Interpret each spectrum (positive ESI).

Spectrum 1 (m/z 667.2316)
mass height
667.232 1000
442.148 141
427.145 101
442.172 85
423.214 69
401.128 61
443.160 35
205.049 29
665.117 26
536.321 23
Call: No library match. Formula candidates: C30H39N2O15+, score 0.09. tR 1024 s.

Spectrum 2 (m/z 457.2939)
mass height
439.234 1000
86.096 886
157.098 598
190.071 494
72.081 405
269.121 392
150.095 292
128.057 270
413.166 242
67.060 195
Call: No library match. Formula: undetermined. Low-mass fragments fit 86.096 C5H12N+, 72.081 C4H10N+. Often a marker: 86.096 (leucine or isoleucine immonium); isomers are possible. tR 1025 s.

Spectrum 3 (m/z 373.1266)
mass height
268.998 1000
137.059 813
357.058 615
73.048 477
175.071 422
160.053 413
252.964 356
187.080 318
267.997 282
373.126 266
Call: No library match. Formula: undetermined. tR 1026 s.

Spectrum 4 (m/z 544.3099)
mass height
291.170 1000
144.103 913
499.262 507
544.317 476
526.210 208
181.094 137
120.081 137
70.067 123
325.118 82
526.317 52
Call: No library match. Formula: undetermined. Low-mass fragments fit 144.103 C7H14NO2+, 120.081 C8H10N+. tR 1026 s.

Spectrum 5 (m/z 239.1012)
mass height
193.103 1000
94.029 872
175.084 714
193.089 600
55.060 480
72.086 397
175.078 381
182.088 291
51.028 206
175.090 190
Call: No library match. Formula: undetermined. tR 1027 s.

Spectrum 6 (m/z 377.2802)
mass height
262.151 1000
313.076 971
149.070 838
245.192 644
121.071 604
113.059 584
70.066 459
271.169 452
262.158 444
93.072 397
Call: Tentative composition C22H37N2O3+. A better scan would help confirm this. tR 1027 s.

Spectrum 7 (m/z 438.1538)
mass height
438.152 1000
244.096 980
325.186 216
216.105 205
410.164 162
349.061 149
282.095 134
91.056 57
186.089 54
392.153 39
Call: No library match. Formula candidates: C19H29NNaO7S+, score 0.13. tR 1027 s.

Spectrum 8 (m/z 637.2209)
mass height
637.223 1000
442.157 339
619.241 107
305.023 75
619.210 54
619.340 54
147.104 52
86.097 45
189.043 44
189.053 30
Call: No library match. Formula: undetermined. Mass differences fit H2O to 619.210. Low-mass fragments fit 86.097 C5H12N+. tR 1028 s.

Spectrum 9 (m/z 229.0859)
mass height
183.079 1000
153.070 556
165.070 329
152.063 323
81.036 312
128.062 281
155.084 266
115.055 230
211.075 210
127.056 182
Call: Ion C14H13O3+, likely [M+H]+ of C14H12O3; structure open. tR 1029 s.

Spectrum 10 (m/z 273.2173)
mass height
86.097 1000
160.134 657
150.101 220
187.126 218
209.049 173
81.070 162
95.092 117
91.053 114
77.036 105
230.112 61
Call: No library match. Formula candidates: C14H29N2O3+, score 0.27. Low-mass fragments fit 86.097 C5H12N+, 81.070 C6H9+. Often a marker: 86.097 (leucine or isoleucine immonium); isomers are possible. tR 1029 s.

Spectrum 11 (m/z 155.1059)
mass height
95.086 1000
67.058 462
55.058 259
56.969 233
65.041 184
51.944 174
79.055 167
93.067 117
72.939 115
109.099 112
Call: Ion formula C9H15O2+; adduct and structure open. Some main peaks are unassigned, so the spectrum may be mixed. tR 1030 s.

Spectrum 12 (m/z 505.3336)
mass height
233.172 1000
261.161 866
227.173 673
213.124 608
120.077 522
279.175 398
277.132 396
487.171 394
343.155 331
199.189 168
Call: Tentative composition C27H45N4O5+. A better scan would help confirm this. tR 1031 s.

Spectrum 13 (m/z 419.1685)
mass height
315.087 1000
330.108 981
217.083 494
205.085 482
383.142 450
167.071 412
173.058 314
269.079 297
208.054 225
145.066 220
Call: Tentatively syringaresinol, COc1cc(C2OCC3C(c4cc(OC)c(O)c(OC)c4)OCC23)cc(OC)c1O (C22H26O8, [M+H]+). tR 1033 s.
Possible structures for C22H26O8 [M+H]+ (probability): syringaresinol, COc1cc(C2OCC3C(c4cc(OC)c(O)c(OC)c4)OCC23)cc(OC)c1O 0.63 | none of these 0.37

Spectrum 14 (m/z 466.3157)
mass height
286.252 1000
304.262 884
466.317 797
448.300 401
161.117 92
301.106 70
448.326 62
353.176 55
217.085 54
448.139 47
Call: Assigned ions: 304.262 C20H34NO+, 286.252 C20H32N+. Ion C26H44NO6+, likely [M+H]+ of C26H43NO6; structure open. tR 1034 s.

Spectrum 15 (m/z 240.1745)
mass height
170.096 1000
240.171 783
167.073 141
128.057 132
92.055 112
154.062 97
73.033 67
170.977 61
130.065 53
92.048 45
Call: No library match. Formula candidates: C17H22N+, score 0.94. If right, neutral C17H21N, [M+H]+. Low-mass fragments fit 130.065 C9H8N+. tR 1035 s.

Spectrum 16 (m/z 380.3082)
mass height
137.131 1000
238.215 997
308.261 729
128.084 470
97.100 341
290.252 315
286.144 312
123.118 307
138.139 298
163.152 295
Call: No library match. Formula: undetermined. Low-mass fragments fit 97.100 C7H13+. tR 1035 s.

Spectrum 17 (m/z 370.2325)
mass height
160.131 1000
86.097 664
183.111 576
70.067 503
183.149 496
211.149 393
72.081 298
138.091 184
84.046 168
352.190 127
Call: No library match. Formula: undetermined. Low-mass fragments fit 86.097 C5H12N+, 72.081 C4H10N+. Often a marker: 86.097 (leucine or isoleucine immonium); isomers are possible. tR 1037 s.

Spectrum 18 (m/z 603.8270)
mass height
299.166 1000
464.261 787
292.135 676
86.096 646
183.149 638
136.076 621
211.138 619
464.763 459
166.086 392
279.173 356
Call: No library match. Formula: undetermined. Low-mass fragments fit 86.096 C5H12N+. Often a marker: 86.096 (leucine or isoleucine immonium); isomers are possible. tR 1037 s.

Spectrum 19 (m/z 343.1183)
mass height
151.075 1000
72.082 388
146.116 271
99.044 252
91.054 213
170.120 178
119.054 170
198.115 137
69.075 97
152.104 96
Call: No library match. Formula: undetermined. Low-mass fragments fit 91.054 C7H7+, 72.082 C4H10N+. Often a marker: 91.054 (benzyl or tropylium); isomers are possible. tR 1038 s.

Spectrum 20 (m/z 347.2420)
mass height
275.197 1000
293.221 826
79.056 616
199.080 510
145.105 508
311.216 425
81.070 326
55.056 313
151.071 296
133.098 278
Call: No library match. Formula: undetermined. Low-mass fragments fit 81.070 C6H9+. tR 1038 s.

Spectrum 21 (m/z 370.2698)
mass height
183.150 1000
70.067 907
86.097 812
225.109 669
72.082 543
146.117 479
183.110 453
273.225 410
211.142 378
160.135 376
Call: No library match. Formula: undetermined. Low-mass fragments fit 86.097 C5H12N+. Often a marker: 86.097 (leucine or isoleucine immonium); isomers are possible. tR 1038 s.

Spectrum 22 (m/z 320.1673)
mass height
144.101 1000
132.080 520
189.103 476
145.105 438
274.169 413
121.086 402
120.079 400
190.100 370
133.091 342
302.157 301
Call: Ion C17H23N2O4+, likely [M+H]+ of C17H22N2O4; structure open. The selected precursor is its M+1 isotope peak. tR 1039 s.

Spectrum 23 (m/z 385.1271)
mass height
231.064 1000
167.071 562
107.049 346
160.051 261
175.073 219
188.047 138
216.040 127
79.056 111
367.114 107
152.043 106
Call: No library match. Formula: undetermined. tR 1039 s.

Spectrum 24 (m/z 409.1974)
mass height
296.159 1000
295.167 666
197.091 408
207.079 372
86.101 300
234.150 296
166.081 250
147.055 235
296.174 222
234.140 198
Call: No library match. Formula: undetermined. tR 1040 s.

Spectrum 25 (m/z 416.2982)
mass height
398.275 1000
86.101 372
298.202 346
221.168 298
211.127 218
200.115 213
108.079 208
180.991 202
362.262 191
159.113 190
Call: Tentative composition C22H42NO6+. This ion alone may not settle the call. tR 1040 s.

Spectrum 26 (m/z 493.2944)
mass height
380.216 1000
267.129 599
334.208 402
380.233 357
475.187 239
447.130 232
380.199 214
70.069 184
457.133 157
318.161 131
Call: Tentative composition C23H42N4NaO6+. This ion alone may not settle the call. tR 1041 s.

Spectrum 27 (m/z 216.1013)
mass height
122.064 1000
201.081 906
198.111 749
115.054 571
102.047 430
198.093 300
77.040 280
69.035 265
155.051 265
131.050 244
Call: Fragment formulas: 131.050 C9H7O+, 115.054 C9H7+. Ion C13H14NO2+, likely [M+H]+ of C13H13NO2; structure open. tR 1041 s.

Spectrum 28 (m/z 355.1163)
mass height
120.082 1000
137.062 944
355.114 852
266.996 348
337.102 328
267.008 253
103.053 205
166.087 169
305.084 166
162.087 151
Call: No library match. Formula: undetermined. Low-mass fragments fit 120.082 C8H10N+. Often a marker: 120.082 (phenylalanine immonium); isomers are possible. tR 1043 s.

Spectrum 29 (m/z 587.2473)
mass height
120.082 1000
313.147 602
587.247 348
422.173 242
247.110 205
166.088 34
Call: Tentative composition C32H35N4O7+. tR 1044 s.

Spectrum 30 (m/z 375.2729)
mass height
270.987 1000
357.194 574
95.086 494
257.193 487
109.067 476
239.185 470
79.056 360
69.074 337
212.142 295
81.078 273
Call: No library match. Formula: undetermined. Low-mass fragments fit 95.086 C7H11+. tR 1045 s.

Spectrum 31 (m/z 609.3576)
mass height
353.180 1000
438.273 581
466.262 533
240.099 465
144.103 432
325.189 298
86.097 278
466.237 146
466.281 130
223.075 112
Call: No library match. Formula: undetermined. Low-mass fragments fit 144.103 C7H14NO2+, 86.097 C5H12N+. Often a marker: 86.097 (leucine or isoleucine immonium); isomers are possible. tR 1045 s.

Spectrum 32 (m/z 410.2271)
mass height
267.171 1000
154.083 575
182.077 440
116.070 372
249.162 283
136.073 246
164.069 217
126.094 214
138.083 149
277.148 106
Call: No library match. Formula candidates: C20H32N3O6+, score 0.14. Low-mass fragments fit 116.070 C5H10NO2+. tR 1046 s.

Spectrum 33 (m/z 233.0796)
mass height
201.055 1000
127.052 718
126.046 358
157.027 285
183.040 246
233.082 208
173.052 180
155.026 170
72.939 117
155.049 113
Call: Assigned ions: 201.055 C12H9O3+, 155.049 C11H7O+. Tentative composition C13H13O4+. tR 1047 s.

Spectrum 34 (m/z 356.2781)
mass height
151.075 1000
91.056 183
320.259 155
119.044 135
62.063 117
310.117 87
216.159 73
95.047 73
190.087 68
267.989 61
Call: Ion formula C20H38NO4+; adduct and structure open. A better scan would help confirm this. tR 1047 s.

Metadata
Source given for the study: vinegar
Mass spectrometer: Agilent 5977B,  TripleTOF5600
Sample: material: commercial vinegar
Data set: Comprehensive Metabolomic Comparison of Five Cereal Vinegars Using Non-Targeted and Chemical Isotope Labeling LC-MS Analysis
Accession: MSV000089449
